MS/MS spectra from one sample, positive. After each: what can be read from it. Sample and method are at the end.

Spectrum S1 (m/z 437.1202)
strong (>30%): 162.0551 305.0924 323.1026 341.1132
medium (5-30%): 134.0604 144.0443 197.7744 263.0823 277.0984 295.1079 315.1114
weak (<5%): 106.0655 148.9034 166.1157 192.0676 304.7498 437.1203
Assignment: Small ions: 144.0443 C9H6NO+. RT = 3.0 min

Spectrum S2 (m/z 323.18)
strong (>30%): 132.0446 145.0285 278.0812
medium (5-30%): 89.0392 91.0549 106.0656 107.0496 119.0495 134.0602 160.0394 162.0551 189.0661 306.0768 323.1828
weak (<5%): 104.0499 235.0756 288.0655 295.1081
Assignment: Small ions: 107.0496 C7H7O+, 106.0656 C7H8N+, 91.0549 C7H7+, 89.0392 C7H5+. RT = 3.1 min

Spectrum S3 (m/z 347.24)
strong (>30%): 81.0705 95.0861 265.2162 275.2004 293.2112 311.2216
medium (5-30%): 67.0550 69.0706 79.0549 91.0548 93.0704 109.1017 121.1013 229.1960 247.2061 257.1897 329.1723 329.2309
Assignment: Small ions: 109.1017 C8H13+, 95.0861 C7H11+, 93.0704 C7H9+, 91.0548 C7H7+, 81.0705 C6H9+. RT = 3.1 min

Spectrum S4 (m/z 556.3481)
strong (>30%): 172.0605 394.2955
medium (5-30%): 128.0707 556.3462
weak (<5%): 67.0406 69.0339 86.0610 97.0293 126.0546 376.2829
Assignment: Small ions: 128.0707 C6H10NO2+. RT = 3.7 min

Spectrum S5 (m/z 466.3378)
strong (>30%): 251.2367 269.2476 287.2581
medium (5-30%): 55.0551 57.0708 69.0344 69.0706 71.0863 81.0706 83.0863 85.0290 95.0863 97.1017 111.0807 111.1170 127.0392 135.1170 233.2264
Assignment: Small ions: 135.1170 C10H15+, 127.0392 C6H7O3+, 111.1170 C8H15+, 97.1017 C7H13+, 85.0290 C4H5O2+. RT = 4.0 min

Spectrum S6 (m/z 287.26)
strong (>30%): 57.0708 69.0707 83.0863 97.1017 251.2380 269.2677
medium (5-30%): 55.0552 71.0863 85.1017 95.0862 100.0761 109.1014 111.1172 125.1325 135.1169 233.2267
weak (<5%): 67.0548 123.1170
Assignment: Small ions: 125.1325 C9H17+, 111.1172 C8H15+, 97.1017 C7H13+, 85.1017 C6H13+. RT = 4.0 min

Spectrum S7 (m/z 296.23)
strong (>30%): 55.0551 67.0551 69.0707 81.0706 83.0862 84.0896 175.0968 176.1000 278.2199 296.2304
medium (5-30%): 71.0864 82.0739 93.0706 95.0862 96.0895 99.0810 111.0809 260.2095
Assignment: The ion is C18H31O3+. What was isolated is the M+1 isotope of that ion. RT = 4.2 min

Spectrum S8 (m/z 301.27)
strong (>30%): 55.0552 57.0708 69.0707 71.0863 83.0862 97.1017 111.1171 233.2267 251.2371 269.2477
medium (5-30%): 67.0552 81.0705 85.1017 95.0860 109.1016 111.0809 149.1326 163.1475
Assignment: Small ions: 97.1017 C7H13+, 95.0860 C7H11+, 85.1017 C6H13+, 81.0705 C6H9+. RT = 4.6 min

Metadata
Species: Epicoccum nigrum
Instrument: Q Exactive Plus
Preparation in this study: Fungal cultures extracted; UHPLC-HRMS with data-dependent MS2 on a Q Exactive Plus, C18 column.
Method: UHPLC-HRMS ddMS2 C18 Q Exactive Plus
Study: environmental fungi dataset 01
